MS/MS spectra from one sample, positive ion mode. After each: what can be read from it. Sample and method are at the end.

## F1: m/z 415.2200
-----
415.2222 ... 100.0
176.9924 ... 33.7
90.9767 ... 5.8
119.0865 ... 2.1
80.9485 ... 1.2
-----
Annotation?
Tentatively CPA(16:0/0:0), CCCCCCCCCCCCCCCC(=O)OCC1COP(=O)(O)O1 or a related isomer (C19H37O6P, [M+Na]+). Confidence 0.69. RT = 7.8 min.
Peak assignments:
  m/z 415.2222 C19H37NaO6P+ (precursor)
  m/z 176.9924 C3H7NaO5P+
  m/z 119.0865 C9H11+
Ranked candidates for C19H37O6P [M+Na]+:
  CPA(16:0/0:0), CCCCCCCCCCCCCCCC(=O)OCC1COP(=O)(O)O1 (0.69)
  none of these (0.31)

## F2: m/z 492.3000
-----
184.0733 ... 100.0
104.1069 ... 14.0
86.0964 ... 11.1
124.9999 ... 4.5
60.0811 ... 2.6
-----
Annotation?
Low-mass fragments fit 104.1069 C5H14NO+, 86.0964 C5H12N+. No confident formula. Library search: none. RT = 4.9 min

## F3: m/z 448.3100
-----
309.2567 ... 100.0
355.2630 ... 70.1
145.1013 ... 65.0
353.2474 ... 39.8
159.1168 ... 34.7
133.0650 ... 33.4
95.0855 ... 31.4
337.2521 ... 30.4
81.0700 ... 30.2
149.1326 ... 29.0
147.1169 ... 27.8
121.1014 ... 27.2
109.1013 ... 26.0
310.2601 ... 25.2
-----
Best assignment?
Low-mass fragments fit 159.1168 C12H15+, 149.1326 C11H17+, 147.1169 C11H15+, 145.1013 C11H13+, 121.1014 C9H13+, 109.1013 C8H13+, 95.0855 C7H11+, 81.0700 C6H9+. No confident formula. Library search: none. RT = 4.3 min

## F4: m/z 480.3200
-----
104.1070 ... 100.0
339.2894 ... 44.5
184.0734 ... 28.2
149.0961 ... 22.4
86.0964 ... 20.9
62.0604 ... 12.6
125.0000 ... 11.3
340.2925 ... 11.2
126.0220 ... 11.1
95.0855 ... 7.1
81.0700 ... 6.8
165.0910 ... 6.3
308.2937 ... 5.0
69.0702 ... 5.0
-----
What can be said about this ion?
Low-mass fragments fit 104.1070 C5H14NO+, 95.0855 C7H11+, 86.0964 C5H12N+, 81.0700 C6H9+, 69.0702 C5H9+, 62.0604 C2H8NO+. No confident formula. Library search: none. RT = 5.2 min

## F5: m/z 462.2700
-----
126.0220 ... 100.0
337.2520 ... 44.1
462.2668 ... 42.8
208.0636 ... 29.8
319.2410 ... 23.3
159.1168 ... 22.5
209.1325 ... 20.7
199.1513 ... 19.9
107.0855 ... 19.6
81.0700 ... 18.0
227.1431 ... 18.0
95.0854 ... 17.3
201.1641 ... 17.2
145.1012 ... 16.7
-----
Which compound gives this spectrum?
Ion formula probably C26H40NO4S+. Confidence 0.64. RT = 3.7 min.
Peak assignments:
  m/z 462.2668 C26H40NO4S+ (precursor)
  m/z 337.2520 C24H33O+
  m/z 319.2410 C24H31+
  m/z 227.1431 C16H19O+
  m/z 209.1325 C16H17+
  m/z 208.0636 C7H14NO4S+
  m/z 201.1641 C15H21+
  m/z 199.1513 C12H23S+
  m/z 159.1168 C12H15+
  m/z 145.1012 C11H13+
  m/z 126.0220 C2H8NO3S+
  m/z 107.0855 C8H11+
  m/z 95.0854 C7H11+
  m/z 81.0700 C6H9+

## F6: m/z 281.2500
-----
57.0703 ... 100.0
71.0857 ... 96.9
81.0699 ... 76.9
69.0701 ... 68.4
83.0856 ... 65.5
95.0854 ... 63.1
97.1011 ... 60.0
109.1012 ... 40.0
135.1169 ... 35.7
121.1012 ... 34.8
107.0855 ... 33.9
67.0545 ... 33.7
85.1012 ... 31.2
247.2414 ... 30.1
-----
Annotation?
Low-mass fragments fit 81.0699 C6H9+, 71.0857 C5H11+, 69.0701 C5H9+, 67.0545 C5H7+, 57.0703 C4H9+. No confident formula. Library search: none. RT = 5.5 min

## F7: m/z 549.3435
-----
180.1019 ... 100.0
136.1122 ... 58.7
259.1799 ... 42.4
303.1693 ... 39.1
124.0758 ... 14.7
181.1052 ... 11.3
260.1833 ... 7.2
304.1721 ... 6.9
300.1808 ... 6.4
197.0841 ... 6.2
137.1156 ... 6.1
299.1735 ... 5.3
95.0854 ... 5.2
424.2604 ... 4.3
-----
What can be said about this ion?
Low-mass fragments fit 136.1122 C9H14N+, 95.0854 C7H11+. No confident formula. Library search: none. RT = 4.9 min

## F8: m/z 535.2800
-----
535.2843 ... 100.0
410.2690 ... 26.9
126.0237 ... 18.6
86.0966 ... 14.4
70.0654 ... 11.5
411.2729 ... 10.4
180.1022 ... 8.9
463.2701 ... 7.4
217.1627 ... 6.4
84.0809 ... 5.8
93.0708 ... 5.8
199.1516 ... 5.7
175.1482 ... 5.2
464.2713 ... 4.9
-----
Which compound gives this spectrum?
Low-mass fragments fit 93.0708 C7H9+, 86.0966 C5H12N+, 84.0809 C5H10N+, 70.0654 C4H8N+. No confident formula. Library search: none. RT = 3.1 min

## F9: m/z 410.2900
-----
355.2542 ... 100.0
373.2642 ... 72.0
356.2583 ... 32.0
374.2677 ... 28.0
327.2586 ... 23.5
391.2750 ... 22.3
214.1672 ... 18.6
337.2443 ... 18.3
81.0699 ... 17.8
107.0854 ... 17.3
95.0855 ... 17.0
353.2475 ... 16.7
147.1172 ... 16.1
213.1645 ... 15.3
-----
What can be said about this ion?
Ion formula probably C23H40NO5+. This scan alone may not settle the call. RT = 4.1 min

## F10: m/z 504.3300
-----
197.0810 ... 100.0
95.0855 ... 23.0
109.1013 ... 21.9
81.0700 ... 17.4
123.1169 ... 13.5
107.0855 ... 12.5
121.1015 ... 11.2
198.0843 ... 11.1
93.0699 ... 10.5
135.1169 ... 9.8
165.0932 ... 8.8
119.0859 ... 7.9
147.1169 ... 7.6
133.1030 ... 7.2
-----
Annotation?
Likely formula C29H42O6 ([M+NH4]+, ion C29H46NO6+). Confidence 0.87. RT = 5.7 min.
Peak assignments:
  m/z 197.0810 C10H13O4+
  m/z 147.1169 C11H15+
  m/z 135.1169 C10H15+
  m/z 123.1169 C9H15+
  m/z 121.1015 C9H13+
  m/z 119.0859 C9H11+
  m/z 109.1013 C8H13+
  m/z 107.0855 C8H11+
  m/z 95.0855 C7H11+
  m/z 93.0699 C7H9+
  m/z 81.0700 C6H9+

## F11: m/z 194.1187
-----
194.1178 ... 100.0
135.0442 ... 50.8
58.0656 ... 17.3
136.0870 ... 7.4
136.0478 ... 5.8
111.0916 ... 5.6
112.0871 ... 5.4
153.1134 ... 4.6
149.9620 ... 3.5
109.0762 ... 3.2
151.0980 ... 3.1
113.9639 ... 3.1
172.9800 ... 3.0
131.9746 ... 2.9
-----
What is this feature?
Ion formula probably C11H16NO2+. Confidence 0.80. RT = 7.8 min.
Peak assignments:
  m/z 194.1178 C11H16NO2+ (precursor)
  m/z 136.0870 C9H12O+•
  m/z 135.0442 C8H7O2+ loss of C3H9N
  m/z 58.0656 C3H8N+

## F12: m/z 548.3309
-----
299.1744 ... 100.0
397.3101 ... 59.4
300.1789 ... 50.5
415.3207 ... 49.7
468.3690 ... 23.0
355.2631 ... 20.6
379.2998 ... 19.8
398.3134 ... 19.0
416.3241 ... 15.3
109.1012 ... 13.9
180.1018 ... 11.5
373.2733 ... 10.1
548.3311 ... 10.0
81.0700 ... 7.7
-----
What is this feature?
Ion formula probably C32H43N4O4+. The selected precursor is its M+1 isotope peak. Confidence 0.57. RT = 3.7 min

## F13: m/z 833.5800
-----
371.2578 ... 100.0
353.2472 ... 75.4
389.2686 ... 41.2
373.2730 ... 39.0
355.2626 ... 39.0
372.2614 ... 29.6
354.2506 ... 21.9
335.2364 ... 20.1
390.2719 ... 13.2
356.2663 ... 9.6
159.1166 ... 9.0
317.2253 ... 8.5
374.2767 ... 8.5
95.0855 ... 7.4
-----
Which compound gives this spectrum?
Low-mass fragments fit 159.1166 C12H15+, 95.0855 C7H11+. No confident formula. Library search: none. RT = 3.7 min

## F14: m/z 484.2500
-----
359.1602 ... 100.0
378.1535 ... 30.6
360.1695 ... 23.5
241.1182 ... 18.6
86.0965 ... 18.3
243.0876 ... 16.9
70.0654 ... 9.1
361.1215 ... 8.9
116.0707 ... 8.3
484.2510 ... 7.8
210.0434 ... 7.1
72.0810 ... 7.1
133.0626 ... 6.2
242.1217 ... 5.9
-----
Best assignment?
Low-mass fragments fit 116.0707 C5H10NO2+, 86.0965 C5H12N+, 72.0810 C4H10N+, 70.0654 C4H8N+. Candidate ion formulas, none certain: C19H38N3O11+, score 0.12. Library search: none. RT = 3.3 min

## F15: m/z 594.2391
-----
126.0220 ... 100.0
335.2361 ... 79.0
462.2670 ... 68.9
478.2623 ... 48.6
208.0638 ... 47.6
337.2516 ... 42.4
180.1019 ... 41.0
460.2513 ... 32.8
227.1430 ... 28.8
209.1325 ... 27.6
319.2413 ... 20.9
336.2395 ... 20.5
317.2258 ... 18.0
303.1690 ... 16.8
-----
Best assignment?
Ion formula probably C26H44NO10S2+. Confidence 0.64. RT = 5.1 min.
Peak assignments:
  m/z 460.2513 C22H38NO9+
  m/z 337.2516 C24H33O+
  m/z 335.2361 C24H31O+
  m/z 319.2413 C24H31+
  m/z 317.2258 C24H29+
  m/z 227.1430 C16H19O+
  m/z 209.1325 C16H17+
  m/z 208.0638 C7H14NO4S+
  m/z 180.1019 C10H14NO2+
  m/z 126.0220 C2H8NO3S+
Ranked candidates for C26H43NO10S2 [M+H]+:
  CC(CCC(=O)NCCS(=O)(=O)O)C1CCC2C3C(O)C=C4CC(OS(=O)(=O)O)CCC4(C)C3CC(O)C12C (0.30)
  none of these (0.70)

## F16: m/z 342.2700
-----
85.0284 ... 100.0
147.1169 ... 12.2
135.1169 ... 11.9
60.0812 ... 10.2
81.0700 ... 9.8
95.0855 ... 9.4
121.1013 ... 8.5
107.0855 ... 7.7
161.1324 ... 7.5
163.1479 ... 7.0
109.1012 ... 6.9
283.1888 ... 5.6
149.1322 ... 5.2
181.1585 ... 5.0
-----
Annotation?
Low-mass fragments fit 135.1169 C10H15+, 121.1013 C9H13+, 109.1012 C8H13+, 107.0855 C8H11+, 95.0855 C7H11+, 85.0284 C4H5O2+, 81.0700 C6H9+, 60.0812 C3H10N+. No confident formula. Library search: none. RT = 4.4 min

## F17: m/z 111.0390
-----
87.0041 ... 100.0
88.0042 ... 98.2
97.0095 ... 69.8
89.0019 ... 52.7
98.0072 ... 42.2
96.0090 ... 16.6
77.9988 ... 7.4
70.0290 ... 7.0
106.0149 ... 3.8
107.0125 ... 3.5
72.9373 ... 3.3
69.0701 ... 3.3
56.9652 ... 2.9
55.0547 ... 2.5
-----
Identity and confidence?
No confident formula. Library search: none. RT = 5.0 min

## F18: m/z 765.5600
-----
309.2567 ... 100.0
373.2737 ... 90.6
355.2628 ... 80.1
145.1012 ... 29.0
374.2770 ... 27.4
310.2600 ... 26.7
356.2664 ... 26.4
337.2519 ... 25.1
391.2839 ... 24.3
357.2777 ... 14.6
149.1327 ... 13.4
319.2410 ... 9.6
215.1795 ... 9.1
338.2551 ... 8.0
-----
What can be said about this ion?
Ion formula probably C48H77O7+. Confidence 0.66. RT = 4.8 min.
Peak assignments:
  m/z 391.2839 C24H39O4+
  m/z 373.2737 C24H37O3+
  m/z 357.2777 C24H37O2+
  m/z 355.2628 C24H35O2+
  m/z 337.2519 C24H33O+
  m/z 319.2410 C24H31+
  m/z 309.2567 C23H33+
  m/z 215.1795 C16H23+
  m/z 149.1327 C11H17+
  m/z 145.1012 C11H13+
Ranked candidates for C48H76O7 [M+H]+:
  CC(CCC(=O)OC1CCC2(C)C(CCC3C2CC(O)C2(C)C(C(C)CCC(=O)O)CCC32)C1)C1CCC2C3CCC4CC(O)CCC4(C)C3CC(=O)C12C (0.29)
  CC(CCC(=O)O)C1CCC2C3C(O)CC4CC(OC(=O)CCC(C)C5CCC6C7CCC8CC(O)CCC8(C)C7CC(=O)C56C)CCC4(C)C3CCC12C (in silico) (0.04)
  none of these (0.67)

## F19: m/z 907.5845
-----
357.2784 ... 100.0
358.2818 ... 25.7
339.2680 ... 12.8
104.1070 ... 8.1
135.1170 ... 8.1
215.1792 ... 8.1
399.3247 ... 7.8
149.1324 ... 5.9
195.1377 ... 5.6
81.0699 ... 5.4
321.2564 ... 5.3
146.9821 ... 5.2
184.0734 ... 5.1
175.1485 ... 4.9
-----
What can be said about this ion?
Ion formula probably C42H89N2O14P2+. This ion alone may not settle the call. Confidence 0.59. RT = 5.1 min.
Peak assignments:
  m/z 215.1792 C16H23+
  m/z 195.1377 C12H19O2+
  m/z 184.0734 C5H15NO4P+
  m/z 175.1485 C13H19+
  m/z 149.1324 C11H17+
  m/z 135.1170 C10H15+
  m/z 104.1070 C5H14NO+
  m/z 81.0699 C6H9+

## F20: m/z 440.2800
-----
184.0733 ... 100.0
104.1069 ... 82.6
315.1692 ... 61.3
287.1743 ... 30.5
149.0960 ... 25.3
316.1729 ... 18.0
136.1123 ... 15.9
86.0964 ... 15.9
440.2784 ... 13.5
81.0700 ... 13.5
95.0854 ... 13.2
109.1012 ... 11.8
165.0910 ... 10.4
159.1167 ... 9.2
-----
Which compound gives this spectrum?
Likely the lipid LPC 12:0 (C20H42NO7P, [M+H]+). Confidence 0.80. RT = 4.5 min.
Peak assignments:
  m/z 440.2784 C20H43NO7P+ (precursor)
  m/z 184.0733 C5H15NO4P+
  m/z 165.0910 C10H13O2+
  m/z 159.1167 C12H15+
  m/z 149.0960 C10H13O+
  m/z 136.1123 C9H14N+
  m/z 109.1012 C8H13+
  m/z 104.1069 C5H14NO+
  m/z 95.0854 C7H11+
  m/z 86.0964 C5H12N+
  m/z 81.0700 C6H9+

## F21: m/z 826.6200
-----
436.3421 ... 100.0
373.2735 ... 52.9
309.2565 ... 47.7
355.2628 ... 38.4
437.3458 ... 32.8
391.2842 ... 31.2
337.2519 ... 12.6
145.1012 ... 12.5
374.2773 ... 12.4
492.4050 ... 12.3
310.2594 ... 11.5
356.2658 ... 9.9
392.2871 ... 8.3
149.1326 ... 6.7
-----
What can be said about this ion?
Ion formula probably C50H84NO8+. This ion alone may not settle the call. Confidence 0.66. RT = 4.8 min.
Peak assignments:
  m/z 492.4050 C30H54NO4+
  m/z 436.3421 C26H46NO4+
  m/z 391.2842 C24H39O4+
  m/z 373.2735 C24H37O3+
  m/z 355.2628 C24H35O2+
  m/z 337.2519 C24H33O+
  m/z 309.2565 C23H33+
  m/z 149.1326 C11H17+
  m/z 145.1012 C11H13+

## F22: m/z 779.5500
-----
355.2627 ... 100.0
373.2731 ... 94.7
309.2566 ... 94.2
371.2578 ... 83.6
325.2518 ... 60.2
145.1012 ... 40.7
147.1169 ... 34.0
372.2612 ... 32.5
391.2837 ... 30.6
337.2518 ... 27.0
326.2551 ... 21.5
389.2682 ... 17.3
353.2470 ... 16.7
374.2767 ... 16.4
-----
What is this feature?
Low-mass fragments fit 147.1169 C11H15+, 145.1012 C11H13+. No confident formula. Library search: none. RT = 4.9 min

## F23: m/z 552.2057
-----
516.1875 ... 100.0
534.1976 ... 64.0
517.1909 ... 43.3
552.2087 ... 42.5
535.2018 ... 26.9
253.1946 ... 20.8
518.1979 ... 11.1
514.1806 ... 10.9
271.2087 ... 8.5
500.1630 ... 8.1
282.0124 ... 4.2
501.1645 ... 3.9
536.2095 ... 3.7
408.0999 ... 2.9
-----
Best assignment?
Neutral losses: H2O to 534.1976, 2 H2O to 516.1875. No confident formula. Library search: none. RT = 7.9 min

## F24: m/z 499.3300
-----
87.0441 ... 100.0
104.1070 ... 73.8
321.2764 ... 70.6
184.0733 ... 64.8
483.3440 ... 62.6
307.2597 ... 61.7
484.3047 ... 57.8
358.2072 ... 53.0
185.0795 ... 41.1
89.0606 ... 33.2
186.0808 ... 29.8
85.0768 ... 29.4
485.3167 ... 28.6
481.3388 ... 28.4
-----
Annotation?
Low-mass fragments fit 104.1070 C5H14NO+, 89.0606 C4H9O2+, 87.0441 C4H7O2+, 85.0768 C4H9N2+. No confident formula. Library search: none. RT = 5.7 min

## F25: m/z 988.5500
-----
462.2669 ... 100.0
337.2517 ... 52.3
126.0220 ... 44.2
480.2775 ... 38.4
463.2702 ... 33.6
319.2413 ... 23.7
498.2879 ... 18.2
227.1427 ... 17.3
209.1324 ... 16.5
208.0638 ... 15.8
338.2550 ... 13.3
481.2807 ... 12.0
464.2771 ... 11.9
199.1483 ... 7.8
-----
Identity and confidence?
No confident formula. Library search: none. RT = 5.1 min

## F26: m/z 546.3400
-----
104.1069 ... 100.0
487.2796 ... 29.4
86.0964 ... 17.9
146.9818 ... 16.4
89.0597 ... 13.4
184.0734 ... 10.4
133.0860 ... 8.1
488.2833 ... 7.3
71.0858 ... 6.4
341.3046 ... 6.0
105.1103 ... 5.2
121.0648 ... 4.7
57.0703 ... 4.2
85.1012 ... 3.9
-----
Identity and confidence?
Low-mass fragments fit 104.1069 C5H14NO+, 89.0597 C4H9O2+, 86.0964 C5H12N+, 71.0858 C5H11+. No confident formula. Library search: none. RT = 5.4 min

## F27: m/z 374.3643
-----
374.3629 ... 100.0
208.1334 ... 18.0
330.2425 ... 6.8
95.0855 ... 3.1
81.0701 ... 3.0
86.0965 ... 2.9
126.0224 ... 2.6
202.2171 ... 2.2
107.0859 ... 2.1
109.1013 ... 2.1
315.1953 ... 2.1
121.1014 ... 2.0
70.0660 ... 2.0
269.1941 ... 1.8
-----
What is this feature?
Low-mass fragments fit 121.1014 C9H13+, 109.1013 C8H13+, 107.0859 C8H11+, 95.0855 C7H11+, 86.0965 C5H12N+, 81.0701 C6H9+, 70.0660 C4H8N+. No confident formula. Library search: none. RT = 3.1 min

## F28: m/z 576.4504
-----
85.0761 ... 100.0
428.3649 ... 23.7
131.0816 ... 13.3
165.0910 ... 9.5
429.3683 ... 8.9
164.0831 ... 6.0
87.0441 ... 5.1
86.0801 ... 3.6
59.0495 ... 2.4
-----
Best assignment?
Low-mass fragments fit 87.0441 C4H7O2+, 85.0761 C4H9N2+. No confident formula. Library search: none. RT = 6.0 min

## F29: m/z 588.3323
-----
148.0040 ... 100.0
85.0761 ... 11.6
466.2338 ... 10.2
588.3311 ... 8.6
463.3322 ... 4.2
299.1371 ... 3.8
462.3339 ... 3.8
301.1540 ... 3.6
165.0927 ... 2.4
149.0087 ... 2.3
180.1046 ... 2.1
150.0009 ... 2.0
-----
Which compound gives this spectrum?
Ion formula probably C31H51NNaO6S+. This ion alone may not settle the call. Confidence 0.71. RT = 5.9 min.
Peak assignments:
  m/z 588.3311 C31H51NNaO6S+ (precursor)
  m/z 466.2338 C23H39NaO6S+•

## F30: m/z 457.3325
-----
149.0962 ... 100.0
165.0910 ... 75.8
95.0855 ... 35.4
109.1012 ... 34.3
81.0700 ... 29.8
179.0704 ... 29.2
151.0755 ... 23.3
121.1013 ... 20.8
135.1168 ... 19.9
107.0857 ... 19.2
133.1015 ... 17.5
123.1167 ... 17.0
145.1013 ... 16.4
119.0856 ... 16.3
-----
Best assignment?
Likely formula C29H44O4 ([M+H]+, ion C29H45O4+). This scan alone may not settle the call. Confidence 0.71. RT = 5.3 min.
Peak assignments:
  m/z 179.0704 C10H11O3+
  m/z 165.0910 C10H13O2+
  m/z 151.0755 C9H11O2+
  m/z 149.0962 C10H13O+
  m/z 145.1013 C11H13+
  m/z 135.1168 C10H15+
  m/z 133.1015 C10H13+
  m/z 123.1167 C9H15+
  m/z 121.1013 C9H13+
  m/z 119.0856 C9H11+
  m/z 109.1012 C8H13+
  m/z 107.0857 C8H11+
  m/z 95.0855 C7H11+
  m/z 81.0700 C6H9+
Ranked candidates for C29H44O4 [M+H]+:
  CC(=CCCC(C)=CCCC1(C)CCc2c(C)c(O)c(C)c(C)c2O1)CCC=C(CO)CO (0.12)
  CC(=CCCC1(C)CCc2c(C)c(O)c(C)c(C)c2O1)CCC=C(C)CCCC(C)C(=O)O (in silico) (0.04)
  none of these (0.84)

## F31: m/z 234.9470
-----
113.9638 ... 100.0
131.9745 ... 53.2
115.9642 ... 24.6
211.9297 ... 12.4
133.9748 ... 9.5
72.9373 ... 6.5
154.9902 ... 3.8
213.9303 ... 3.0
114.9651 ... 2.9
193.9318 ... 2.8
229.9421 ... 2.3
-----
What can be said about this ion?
Reads as inorganic or metal-containing ion. Confidence 0.80. RT = 7.9 min

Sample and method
Source: Mus musculus
Instrument: Q Exactive
This injection: time: age 13 weeks; treatment: air (control); health: healthy; genotype: Ldlr knockout; medium: high-fat diet; material: feces; method: RPLC positive mode Q Exactive
Title: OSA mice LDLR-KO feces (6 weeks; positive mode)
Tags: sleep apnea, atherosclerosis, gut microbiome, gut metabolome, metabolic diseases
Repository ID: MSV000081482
